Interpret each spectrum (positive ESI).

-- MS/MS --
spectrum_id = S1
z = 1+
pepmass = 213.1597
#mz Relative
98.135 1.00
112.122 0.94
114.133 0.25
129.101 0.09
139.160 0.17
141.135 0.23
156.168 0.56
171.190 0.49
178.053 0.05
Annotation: Ion formula C11H21N2O2+; adduct and structure open. This scan alone may not settle the call. Some main peaks are unassigned, so the spectrum may be mixed. Elutes at 33.5 min.

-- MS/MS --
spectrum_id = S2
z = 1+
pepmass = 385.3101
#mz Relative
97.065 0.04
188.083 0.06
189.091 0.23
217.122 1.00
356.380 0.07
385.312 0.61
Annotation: Candidate ion formulas, none certain: C26H41O2+ (72% of fragment height). Assuming C26H41O2+: main product ions: 217.122 C14H17O2+, 189.091 C12H13O2+, 97.065 C6H9O+. Elutes at 33.6 min.

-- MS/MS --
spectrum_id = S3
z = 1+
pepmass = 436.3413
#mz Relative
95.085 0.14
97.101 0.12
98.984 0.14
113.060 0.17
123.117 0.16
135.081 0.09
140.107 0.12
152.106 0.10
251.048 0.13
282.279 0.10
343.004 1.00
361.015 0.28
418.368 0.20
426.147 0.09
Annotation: Tentative composition C26H46NO4+. Elutes at 33.6 min.

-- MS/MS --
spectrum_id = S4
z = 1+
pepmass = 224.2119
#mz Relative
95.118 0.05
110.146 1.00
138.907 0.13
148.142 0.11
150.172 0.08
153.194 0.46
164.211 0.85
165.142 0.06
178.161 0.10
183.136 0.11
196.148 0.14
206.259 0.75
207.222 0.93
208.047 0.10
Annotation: Ion formula C13H26N3+; adduct and structure open. This scan alone may not settle the call. Some main peaks are unassigned, so the spectrum may be mixed. Elutes at 33.6 min.

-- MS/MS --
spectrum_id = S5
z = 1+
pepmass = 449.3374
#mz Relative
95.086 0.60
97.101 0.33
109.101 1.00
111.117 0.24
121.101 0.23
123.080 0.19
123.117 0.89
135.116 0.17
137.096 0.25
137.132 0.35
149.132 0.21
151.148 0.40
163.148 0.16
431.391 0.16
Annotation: Candidate ion formulas, none certain: C26H45N2O4+ (93% of fragment height). By mass alone: 163.148 C12H19+, 151.148 C11H19+, 149.132 C11H17+, 137.132 C10H17+, 137.096 C9H13O+, 135.116 C10H15+, 123.117 C9H15+, 121.101 C9H13+, 111.117 C8H15+, 109.101 C8H13+, 97.101 C7H13+, 95.086 C7H11+. Elutes at 33.6 min.

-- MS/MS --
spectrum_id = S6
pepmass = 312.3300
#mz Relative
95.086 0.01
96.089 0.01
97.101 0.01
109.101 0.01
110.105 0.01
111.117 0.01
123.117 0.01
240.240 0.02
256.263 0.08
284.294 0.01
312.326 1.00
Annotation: By mass alone: 111.117 C8H15+, 109.101 C8H13+, 97.101 C7H13+, 95.086 C7H11+. Elutes at 33.7 min.

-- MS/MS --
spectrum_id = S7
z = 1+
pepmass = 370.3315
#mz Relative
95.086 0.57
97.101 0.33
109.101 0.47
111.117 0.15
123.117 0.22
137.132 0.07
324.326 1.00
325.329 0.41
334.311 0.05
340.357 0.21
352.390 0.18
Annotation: Tentatively Gly-C20:0, CCCCCCCCCCCCCCCCCCCC(=O)NCC(=O)O or a related isomer (C22H43NO3, [M+H]+). Elutes at 33.8 min.
Peak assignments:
  95.086: C7H11+
  97.101: C7H13+
  109.101: C8H13+
  111.117: C8H15+
  123.117: C9H15+
  137.132: C10H17+
  324.326: C21H42NO+ (loss of CH2O2)
  334.311: C22H40NO+ (loss of 2 H2O)

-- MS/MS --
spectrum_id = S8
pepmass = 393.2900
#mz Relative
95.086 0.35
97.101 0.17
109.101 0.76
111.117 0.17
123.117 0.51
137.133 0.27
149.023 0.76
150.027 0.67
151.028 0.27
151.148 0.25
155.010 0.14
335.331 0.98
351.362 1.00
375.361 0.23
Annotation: By mass alone: 151.148 C11H19+, 137.133 C10H17+, 123.117 C9H15+, 111.117 C8H15+, 109.101 C8H13+, 97.101 C7H13+, 95.086 C7H11+. Elutes at 33.9 min.

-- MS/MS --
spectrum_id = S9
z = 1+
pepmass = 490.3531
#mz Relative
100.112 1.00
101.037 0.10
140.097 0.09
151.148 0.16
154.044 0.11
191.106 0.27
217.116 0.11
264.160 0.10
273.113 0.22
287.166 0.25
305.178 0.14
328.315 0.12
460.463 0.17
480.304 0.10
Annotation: By mass alone: 151.148 C11H19+, 100.112 C6H14N+. Elutes at 34.2 min.

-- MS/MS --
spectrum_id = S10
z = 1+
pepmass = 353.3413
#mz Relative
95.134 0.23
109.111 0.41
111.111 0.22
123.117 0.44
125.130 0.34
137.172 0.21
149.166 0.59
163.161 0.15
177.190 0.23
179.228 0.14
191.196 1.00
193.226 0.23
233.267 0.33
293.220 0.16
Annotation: Ion formula C23H45O2+; adduct and structure open. This scan alone may not settle the call. Some main peaks are unassigned, so the spectrum may be mixed. Elutes at 34.3 min.

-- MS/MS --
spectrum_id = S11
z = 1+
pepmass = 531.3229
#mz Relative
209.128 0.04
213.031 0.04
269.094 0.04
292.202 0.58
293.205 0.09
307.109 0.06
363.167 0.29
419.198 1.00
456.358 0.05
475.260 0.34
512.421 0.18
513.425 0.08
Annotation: Tentative composition C31H48O5P+. Elutes at 34.3 min.
Peak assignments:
  213.031: C9H10O4P+
  269.094: C13H18O4P+
  307.109: C16H20O4P+
  419.198: C23H32O5P+ (loss of C8H16)
  475.260: C27H40O5P+ (loss of C4H8)

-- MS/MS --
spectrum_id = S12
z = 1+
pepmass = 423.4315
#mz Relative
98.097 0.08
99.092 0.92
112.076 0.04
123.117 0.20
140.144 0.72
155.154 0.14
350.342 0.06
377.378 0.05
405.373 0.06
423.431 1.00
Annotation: Tentatively N-(2,2,6,6-tetramethylpiperidin-4-yl)octadecanamide, CCCCCCCCCCCCCCCCCC(=O)NC1CC(C)(C)NC(C)(C)C1 or a related isomer (C27H54N2O, [M+H]+). Elutes at 34.4 min.
Structure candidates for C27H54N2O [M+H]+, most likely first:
  N-(2,2,6,6-tetramethylpiperidin-4-yl)octadecanamide, CCCCCCCCCCCCCCCCCC(=O)NC1CC(C)(C)NC(C)(C)C1, p=0.65
  not listed, p=0.35
Peak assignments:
  98.097: C6H12N+
  99.092: C5H11N2+
  112.076: C6H10NO+
  123.117: C9H15+
  140.144: C9H18N+
  155.154: C9H19N2+
  350.342: C23H44NO+ (loss of C4H11N)
  377.378: C26H49O+ (loss of CH6N2)
  423.431: C27H55N2O+ precursor

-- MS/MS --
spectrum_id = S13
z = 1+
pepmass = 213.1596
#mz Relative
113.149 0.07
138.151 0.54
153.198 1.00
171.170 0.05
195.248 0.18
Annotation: Tentative composition C11H21N2O2+. Some main peaks are unassigned, so the spectrum may be mixed. Elutes at 34.6 min.

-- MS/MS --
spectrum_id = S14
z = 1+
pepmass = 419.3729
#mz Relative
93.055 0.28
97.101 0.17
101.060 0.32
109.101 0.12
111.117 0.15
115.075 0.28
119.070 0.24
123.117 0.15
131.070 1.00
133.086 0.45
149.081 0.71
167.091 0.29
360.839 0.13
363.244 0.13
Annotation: Ion C24H51O5+, likely [M+H]+ of C24H50O5; structure open. Elutes at 34.6 min.
Structure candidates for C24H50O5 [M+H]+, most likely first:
  CC(C)CCCCCCCCCCCCCCCOCC(O)COCC(O)CO, p=0.17
  CCCCCCC(C)CCCCCCCCCCOCC(O)COCC(O)CO, p=0.10
  3-(2-hydroxy-3-octadecoxypropoxy)propane-1,2-diol, CCCCCCCCCCCCCCCCCCOCC(O)COCC(O)CO, p=0.08
  not listed, p=0.65
Peak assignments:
  93.055: C3H9O3+
  97.101: C7H13+
  101.060: C5H9O2+
  109.101: C8H13+
  111.117: C8H15+
  115.075: C6H11O2+
  119.070: C5H11O3+
  123.117: C9H15+
  131.070: C6H11O3+
  149.081: C6H13O4+
  167.091: C6H15O5+

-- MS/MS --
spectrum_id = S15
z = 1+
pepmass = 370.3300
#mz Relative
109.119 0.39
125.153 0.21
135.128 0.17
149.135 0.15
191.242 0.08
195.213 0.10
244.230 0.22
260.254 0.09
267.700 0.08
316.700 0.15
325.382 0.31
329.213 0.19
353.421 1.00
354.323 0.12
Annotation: Ion formula C22H44NO3+; adduct and structure open. This scan alone may not settle the call. Some main peaks are unassigned, so the spectrum may be mixed. Elutes at 34.8 min.

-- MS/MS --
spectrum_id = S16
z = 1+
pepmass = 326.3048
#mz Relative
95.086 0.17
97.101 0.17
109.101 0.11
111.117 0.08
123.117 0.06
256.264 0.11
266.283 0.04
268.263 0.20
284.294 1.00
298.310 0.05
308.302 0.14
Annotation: Ion C20H40NO2+, likely [M+H]+ of C20H39NO2; structure open. Elutes at 34.9 min.
Peak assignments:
  95.086: C7H11+
  97.101: C7H13+
  109.101: C8H13+
  111.117: C8H15+
  123.117: C9H15+
  256.264: C16H34NO+ (loss of C4H6O)
  266.283: C18H36N+ (loss of C2H4O2)
  268.263: C17H34NO+ (loss of C3H6O)
  284.294: C18H38NO+ (loss of C2H2O)
  298.310: C19H40NO+ (loss of CO)

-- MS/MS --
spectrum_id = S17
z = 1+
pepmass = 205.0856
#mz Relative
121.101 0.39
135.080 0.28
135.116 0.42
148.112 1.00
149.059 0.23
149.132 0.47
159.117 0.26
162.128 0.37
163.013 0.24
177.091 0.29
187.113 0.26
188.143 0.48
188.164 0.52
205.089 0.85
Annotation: Tentative composition C12H13O3+. The call may need more than this one scan. Elutes at 34.9 min.

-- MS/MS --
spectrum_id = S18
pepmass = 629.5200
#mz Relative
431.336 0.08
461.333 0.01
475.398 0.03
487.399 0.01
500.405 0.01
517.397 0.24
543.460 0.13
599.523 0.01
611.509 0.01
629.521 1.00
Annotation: Likely inorganic or metal-containing ion. This scan alone may not settle the call. Elutes at 35.0 min.

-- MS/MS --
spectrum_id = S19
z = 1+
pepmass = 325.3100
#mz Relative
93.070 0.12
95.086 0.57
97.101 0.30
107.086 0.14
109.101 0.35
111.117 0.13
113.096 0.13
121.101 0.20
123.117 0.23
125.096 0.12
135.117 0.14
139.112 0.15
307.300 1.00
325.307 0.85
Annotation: Ion C21H41O2+, likely [M+H]+ of C21H40O2; structure open. Elutes at 35.0 min.
Peak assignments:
  93.070: C7H9+
  95.086: C7H11+
  97.101: C7H13+
  107.086: C8H11+
  109.101: C8H13+
  111.117: C8H15+
  113.096: C7H13O+
  121.101: C9H13+
  123.117: C9H15+
  125.096: C8H13O+
  135.117: C10H15+ (loss of C11H26O2)
  139.112: C9H15O+ (loss of C12H26O)
  307.300: C21H39O+ (loss of H2O)
  325.307: C21H41O2+ precursor

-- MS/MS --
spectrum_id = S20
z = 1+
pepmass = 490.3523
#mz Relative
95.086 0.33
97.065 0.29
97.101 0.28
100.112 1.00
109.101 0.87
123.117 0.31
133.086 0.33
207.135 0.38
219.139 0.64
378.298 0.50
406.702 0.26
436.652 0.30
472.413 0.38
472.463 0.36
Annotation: Tentative composition C29H48NO5+. Elutes at 35.2 min.
Structure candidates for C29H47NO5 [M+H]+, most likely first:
  COC(=O)OC1CCC2(C)C(=C([N+](=O)[O-])CC3C2CCC2(C)C(C(C)CCCC(C)C)CCC32)C1, p=0.16
  not listed, p=0.84
Peak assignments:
  95.086: C7H11+
  97.065: C6H9O+
  97.101: C7H13+
  100.112: C6H14N+
  109.101: C8H13+
  123.117: C9H15+
  219.139: C14H19O2+
  378.298: C23H40NO3+ (loss of C6H8O2)

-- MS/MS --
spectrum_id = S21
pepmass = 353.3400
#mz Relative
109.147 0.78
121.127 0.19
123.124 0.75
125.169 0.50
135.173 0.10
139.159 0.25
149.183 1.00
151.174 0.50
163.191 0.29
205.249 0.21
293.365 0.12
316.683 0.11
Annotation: Ion formula C23H45O2+; adduct and structure open. This scan alone may not settle the call. Some main peaks are unassigned, so the spectrum may be mixed. Elutes at 35.2 min.

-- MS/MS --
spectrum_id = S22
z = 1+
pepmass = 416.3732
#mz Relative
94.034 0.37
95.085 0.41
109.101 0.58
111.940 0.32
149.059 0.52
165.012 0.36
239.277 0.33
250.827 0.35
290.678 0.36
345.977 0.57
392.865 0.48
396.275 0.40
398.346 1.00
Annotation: Tentative composition C24H50NO4+. Elutes at 35.3 min.

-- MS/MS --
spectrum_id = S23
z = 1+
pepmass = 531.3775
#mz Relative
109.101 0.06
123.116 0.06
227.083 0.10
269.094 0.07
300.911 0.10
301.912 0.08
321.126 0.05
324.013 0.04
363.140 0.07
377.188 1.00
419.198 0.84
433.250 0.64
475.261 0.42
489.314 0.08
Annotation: By mass alone: 123.116 C9H15+, 109.101 C8H13+. Elutes at 35.5 min.

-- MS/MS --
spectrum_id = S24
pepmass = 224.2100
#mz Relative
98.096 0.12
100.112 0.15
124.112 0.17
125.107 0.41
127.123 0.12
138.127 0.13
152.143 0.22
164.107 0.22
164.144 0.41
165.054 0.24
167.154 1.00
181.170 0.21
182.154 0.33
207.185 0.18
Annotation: Losses from the precursor: NH3 to 207.185. By mass alone: 152.143 C10H18N+, 138.127 C9H16N+, 100.112 C6H14N+. Elutes at 35.5 min.

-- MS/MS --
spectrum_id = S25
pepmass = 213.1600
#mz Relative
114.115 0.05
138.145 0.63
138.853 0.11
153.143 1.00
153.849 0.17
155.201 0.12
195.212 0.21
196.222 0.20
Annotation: Ion formula C11H21N2O2+; adduct and structure open. This scan alone may not settle the call. Some main peaks are unassigned, so the spectrum may be mixed. Elutes at 35.6 min.

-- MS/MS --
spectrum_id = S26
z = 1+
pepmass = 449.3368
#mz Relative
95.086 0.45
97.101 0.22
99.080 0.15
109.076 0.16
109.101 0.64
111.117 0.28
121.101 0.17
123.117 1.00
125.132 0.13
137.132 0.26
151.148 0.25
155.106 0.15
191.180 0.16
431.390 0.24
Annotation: Candidate ion formulas, none certain: C26H45N2O4+ (85% of fragment height). The first would be C26H44N2O4 as [M+H]+. Assuming C26H45N2O4+: peaks explained: 191.180 C14H23+, 155.106 C9H15O2+, 151.148 C11H19+, 137.132 C10H17+, 125.132 C9H17+, 123.117 C9H15+, 121.101 C9H13+, 111.117 C8H15+, 109.101 C8H13+, 109.076 C6H9N2+, 99.080 C6H11O+, 97.101 C7H13+, 95.086 C7H11+. Elutes at 35.6 min.

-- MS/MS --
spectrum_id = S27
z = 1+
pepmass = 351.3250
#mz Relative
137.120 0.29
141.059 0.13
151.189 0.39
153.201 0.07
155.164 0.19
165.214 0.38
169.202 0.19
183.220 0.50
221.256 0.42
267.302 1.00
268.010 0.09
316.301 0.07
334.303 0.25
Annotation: Ion formula C23H43O2+; adduct and structure open. This scan alone may not settle the call. Some main peaks are unassigned, so the spectrum may be mixed. Elutes at 35.8 min.

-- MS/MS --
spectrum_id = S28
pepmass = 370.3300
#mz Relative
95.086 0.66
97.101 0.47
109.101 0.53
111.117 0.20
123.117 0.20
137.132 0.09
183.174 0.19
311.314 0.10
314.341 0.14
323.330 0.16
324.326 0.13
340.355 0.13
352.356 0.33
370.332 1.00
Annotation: Tentatively Gly-C20:0, CCCCCCCCCCCCCCCCCCCC(=O)NCC(=O)O or a related isomer (C22H43NO3, [M+H]+). Elutes at 36.0 min.
Peak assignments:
  95.086: C7H11+
  97.101: C7H13+
  109.101: C8H13+
  111.117: C8H15+
  123.117: C9H15+
  137.132: C10H17+
  183.174: C12H23O+ (loss of C10H21NO2)
  314.341: C20H44NO+ (loss of C2O2)
  324.326: C21H42NO+ (loss of CH2O2)
  370.332: C22H44NO3+ precursor

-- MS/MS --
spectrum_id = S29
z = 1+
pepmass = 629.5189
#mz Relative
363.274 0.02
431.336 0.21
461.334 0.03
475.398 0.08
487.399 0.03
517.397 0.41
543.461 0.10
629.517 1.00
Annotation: Likely inorganic or metal-containing ion. This scan alone may not settle the call. Elutes at 36.0 min.

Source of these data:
Organism: Homo sapiens
MS platform: LTQ Orbitrap Velos
Time: 12 h
Method: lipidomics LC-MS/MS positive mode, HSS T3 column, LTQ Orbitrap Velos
Treatment: icMERS-CoV infection
Material: primary human airway epithelial cells
Dataset: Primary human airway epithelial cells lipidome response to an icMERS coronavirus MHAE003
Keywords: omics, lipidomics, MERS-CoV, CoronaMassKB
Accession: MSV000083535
